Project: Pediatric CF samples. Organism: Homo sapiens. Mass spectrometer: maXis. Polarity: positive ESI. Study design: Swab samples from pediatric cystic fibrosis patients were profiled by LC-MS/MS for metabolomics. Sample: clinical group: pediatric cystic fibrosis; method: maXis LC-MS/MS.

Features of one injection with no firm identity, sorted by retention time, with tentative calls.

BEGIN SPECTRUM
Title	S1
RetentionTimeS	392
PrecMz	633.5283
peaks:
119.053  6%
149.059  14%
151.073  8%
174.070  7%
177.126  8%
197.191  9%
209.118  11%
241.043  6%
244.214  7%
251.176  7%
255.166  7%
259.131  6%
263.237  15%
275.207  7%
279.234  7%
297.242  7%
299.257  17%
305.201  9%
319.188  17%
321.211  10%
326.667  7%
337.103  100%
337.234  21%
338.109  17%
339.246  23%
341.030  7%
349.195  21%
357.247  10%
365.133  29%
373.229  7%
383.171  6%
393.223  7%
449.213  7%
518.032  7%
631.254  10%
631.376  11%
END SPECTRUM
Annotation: Tentative composition C36H73O8+. A better scan would help confirm this.

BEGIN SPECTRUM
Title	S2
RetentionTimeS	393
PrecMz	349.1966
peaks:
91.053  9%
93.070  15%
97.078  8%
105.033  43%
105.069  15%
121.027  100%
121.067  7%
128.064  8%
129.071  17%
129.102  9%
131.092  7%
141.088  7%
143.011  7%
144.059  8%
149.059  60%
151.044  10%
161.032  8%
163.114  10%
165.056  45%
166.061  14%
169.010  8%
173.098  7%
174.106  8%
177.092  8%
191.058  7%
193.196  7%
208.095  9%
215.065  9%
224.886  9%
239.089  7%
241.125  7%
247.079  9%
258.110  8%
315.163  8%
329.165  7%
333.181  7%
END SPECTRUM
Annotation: Small ions: 129.102 C6H13N2O+, 93.070 C7H9+, 91.053 C7H7+. No confident formula. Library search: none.

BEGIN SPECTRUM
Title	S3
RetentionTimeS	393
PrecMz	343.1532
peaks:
93.075  3%
95.092  4%
105.034  100% (C7H5O+)
105.061  4%
106.037  9%
108.086  4%
119.085  5% (C9H11+)
121.103  5%
125.094  4%
133.099  4%
135.074  3%
141.049  4%
150.099  3%
163.072  14%
165.088  13%
166.094  3%
171.101  6% (C9H15O3+)
179.144  3%
181.124  4%
187.150  3%
193.122  27% (C12H17O2+)
201.122  3%
212.117  4%
215.021  5%
228.974  4%
235.071  5%
316.204  4%
END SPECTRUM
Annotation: Tentatively Di(propylene glycol) dibenzoate, CC(COCC(C)OC(=O)c1ccccc1)OC(=O)c1ccccc1 or a related isomer (C20H22O5, [M+H]+). Confidence 0.58.
Possible structures for C20H22O5 [M+H]+ (probability): Di(propylene glycol) dibenzoate, CC(COCC(C)OC(=O)c1ccccc1)OC(=O)c1ccccc1, p=0.23 | 2-(2-benzoyloxypropoxy)propyl benzoate, CC(COC(=O)c1ccccc1)OCC(C)OC(=O)c1ccccc1, p=0.04 | something else, p=0.73

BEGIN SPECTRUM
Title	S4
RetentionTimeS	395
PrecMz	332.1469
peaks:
105.034  75% (C7H5O+)
106.036  4%
121.028  5% (C7H5O2+)
123.115  3%
149.060  100% (C9H9O2+)
150.062  11%
165.054  3%
END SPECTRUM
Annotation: Likely Diethylene glycol dibenzoate, O=C(OCCOCCOC(=O)c1ccccc1)c1ccccc1 or a close isomer (C18H18O5, [M+NH4]+). Likely class: Benzene and substituted derivatives. Confidence 0.85.
Possible structures for C18H18O5 [M+NH4]+ (probability): Diethylene glycol dibenzoate, O=C(OCCOCCOC(=O)c1ccccc1)c1ccccc1, p=0.46 | something else, p=0.54

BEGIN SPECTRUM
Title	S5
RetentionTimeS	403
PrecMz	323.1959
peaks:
95.086  10% (C7H11+)
105.068  5%
107.086  9% (C8H11+)
109.004  41% (C2H6O3P+)
113.040  5%
113.058  5%
119.083  7%
131.085  8% (C10H11+)
133.979  4%
137.000  100% (C3H6O4P+)
148.992  5%
149.138  10%
151.110  4%
152.152  4%
155.009  20%
157.083  5%
159.117  5% (C12H15+)
165.022  4%
173.133  6% (C13H17+)
177.090  7% (C11H13O2+)
179.038  4%
198.141  4%
199.154  5%
210.142  6%
211.027  4%
226.160  6%
227.137  4%
247.083  7%
258.131  4%
258.153  7%
261.093  5%
263.147  6%
279.118  6%
279.192  5%
286.082  4%
287.161  4%
END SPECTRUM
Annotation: Tentative composition C15H32O5P+. A better scan would help confirm this. Confidence 0.69.
Possible structures for C15H31O5P [M+H]+ (probability): butyl 3-dibutoxyphosphorylpropanoate, CCCCOC(=O)CCP(=O)(OCCCC)OCCCC, p=0.31 | something else, p=0.69

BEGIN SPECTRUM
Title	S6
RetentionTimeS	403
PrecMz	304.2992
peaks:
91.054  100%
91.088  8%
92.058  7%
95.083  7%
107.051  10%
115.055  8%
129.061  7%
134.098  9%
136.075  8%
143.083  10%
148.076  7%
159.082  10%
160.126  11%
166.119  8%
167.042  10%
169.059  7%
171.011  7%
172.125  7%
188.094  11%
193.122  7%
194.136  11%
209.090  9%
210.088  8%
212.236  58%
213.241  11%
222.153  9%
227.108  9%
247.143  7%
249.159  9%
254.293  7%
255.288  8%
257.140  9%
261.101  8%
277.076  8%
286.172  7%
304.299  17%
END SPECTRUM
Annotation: Tentatively Benzododecinium, CCCCCCCCCCCC[N+](C)(C)Cc1ccccc1 or a related isomer (C21H38N, [M]+).

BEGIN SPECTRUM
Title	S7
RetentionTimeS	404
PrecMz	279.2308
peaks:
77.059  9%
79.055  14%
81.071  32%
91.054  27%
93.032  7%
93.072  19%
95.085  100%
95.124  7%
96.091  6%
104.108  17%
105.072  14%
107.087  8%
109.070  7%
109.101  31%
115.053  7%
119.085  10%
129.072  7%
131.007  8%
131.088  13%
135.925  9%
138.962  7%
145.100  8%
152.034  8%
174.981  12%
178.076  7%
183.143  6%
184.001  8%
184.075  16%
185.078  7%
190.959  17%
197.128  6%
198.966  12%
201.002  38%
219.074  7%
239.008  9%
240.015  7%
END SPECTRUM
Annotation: The ion is C18H31O2+.

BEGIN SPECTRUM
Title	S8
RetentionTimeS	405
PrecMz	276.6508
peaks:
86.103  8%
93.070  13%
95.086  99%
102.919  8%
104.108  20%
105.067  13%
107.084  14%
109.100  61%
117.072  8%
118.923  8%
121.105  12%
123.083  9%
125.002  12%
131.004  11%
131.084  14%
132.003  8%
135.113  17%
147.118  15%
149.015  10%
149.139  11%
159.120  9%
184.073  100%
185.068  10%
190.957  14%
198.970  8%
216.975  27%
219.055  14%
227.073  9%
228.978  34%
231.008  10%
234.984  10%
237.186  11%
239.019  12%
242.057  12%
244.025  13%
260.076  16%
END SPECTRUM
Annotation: No confident formula. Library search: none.

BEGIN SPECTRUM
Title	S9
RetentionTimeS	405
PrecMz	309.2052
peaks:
93.070  3%
107.050  3%
107.087  4%
110.030  4%
119.085  5% (C9H11+)
123.043  30% (C7H7O2+)
123.084  5%
138.068  3%
147.116  3%
148.118  4%
151.073  7%
165.090  7% (C10H13O2+)
179.107  4%
193.121  100% (C12H17O2+)
194.127  20%
END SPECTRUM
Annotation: Tentative composition C18H29O4+. A better scan would help confirm this. Confidence 0.86.

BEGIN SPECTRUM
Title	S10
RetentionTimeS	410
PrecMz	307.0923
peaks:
91.053  20% (C7H7+)
91.089  8%
105.039  8%
106.065  10%
108.020  19% (C6H4O2+•)
109.098  7%
115.054  5% (C9H7+)
117.068  8%
119.085  6% (C9H11+)
120.099  6%
123.046  7%
129.070  9% (C10H9+)
134.098  9%
145.097  7%
151.114  10%
163.075  16% (C10H11O2+)
165.091  100% (C10H13O2+)
175.111  8%
179.141  7%
180.115  7%
181.052  7%
193.123  12%
195.066  7% (C10H11O4+)
197.002  8%
201.128  6%
204.099  6%
205.158  6%
212.234  7%
213.245  6%
226.164  8%
227.094  6%
233.030  6%
237.155  7%
273.130  6%
288.195  10%
291.154  6%
END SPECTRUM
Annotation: Tentative composition C17H16NaO4+. A better scan would help confirm this. Confidence 0.83.
Possible structures for C17H16O4 [M+Na]+ (probability): CC(COC(=O)c1ccccc1)OC(=O)c1ccccc1, p=0.17 | something else, p=0.83

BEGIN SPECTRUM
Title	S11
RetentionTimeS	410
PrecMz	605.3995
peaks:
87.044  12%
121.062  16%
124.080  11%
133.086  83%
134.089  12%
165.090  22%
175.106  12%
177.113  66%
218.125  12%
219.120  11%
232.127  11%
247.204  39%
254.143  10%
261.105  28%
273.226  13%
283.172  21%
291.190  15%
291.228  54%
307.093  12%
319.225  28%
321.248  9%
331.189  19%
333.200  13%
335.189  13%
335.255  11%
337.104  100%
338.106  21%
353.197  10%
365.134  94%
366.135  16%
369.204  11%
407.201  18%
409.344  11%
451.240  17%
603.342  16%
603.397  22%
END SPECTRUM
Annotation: Small ions: 133.086 C6H13O3+, 87.044 C4H7O2+. Commonly read as 133.086 (polyethylene glycol unit), though other structures fit. No confident formula. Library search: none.

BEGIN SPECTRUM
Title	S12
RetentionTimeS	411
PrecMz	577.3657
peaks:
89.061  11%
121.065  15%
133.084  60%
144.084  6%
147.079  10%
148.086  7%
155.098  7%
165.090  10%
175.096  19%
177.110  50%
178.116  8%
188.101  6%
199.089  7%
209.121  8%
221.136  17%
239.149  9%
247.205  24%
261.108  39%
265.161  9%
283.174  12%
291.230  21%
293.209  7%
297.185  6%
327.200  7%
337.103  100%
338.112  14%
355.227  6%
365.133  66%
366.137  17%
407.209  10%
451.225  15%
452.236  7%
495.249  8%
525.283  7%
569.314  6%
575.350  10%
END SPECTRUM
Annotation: Small ions: 148.086 C8H10N3+, 121.065 C8H9O+. No confident formula. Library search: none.

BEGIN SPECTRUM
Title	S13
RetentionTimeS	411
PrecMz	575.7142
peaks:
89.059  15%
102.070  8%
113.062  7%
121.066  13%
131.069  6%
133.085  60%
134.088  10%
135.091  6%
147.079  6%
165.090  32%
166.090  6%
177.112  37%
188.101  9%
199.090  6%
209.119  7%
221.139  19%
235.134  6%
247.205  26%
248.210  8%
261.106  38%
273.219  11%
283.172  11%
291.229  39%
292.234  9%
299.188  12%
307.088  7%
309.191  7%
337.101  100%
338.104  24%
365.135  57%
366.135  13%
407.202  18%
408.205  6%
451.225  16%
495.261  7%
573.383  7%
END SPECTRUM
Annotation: Small ions: 135.091 C8H11N2+, 89.059 C4H9O2+. No confident formula. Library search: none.

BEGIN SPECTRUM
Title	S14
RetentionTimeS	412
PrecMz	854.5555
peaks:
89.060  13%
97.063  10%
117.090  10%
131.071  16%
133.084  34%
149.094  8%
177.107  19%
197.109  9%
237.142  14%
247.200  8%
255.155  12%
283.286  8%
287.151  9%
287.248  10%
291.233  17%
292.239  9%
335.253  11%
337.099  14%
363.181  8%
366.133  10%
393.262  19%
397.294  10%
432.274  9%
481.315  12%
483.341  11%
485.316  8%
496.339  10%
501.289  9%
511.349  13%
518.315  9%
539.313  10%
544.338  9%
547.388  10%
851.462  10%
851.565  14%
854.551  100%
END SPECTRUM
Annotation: Small ions: 131.071 C6H11O3+, 89.060 C4H9O2+. Commonly read as 89.060 (polyethylene glycol unit), though other structures fit. No confident formula. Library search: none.

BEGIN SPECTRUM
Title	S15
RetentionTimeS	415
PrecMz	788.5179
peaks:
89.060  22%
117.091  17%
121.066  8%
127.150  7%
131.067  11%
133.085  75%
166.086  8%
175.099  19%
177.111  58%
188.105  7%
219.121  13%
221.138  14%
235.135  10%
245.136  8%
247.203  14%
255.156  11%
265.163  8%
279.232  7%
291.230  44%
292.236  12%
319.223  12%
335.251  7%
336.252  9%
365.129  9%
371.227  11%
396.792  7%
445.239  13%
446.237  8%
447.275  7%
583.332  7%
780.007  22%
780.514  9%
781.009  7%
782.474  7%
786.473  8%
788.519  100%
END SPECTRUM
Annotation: Small ions: 117.091 C6H13O2+, 89.060 C4H9O2+. Commonly read as 89.060 (polyethylene glycol unit), though other structures fit. No confident formula. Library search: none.

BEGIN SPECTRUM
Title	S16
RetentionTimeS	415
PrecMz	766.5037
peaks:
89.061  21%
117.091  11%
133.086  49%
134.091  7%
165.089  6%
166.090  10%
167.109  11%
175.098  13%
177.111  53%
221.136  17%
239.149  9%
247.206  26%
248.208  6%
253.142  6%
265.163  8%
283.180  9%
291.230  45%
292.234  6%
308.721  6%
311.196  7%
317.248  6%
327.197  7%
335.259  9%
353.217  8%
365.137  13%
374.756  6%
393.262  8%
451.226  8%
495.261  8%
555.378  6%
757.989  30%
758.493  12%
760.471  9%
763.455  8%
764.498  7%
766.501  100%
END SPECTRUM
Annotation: Small ions: 133.086 C6H13O3+, 117.091 C6H13O2+. Commonly read as 133.086 (polyethylene glycol unit), though other structures fit. No confident formula. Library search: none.
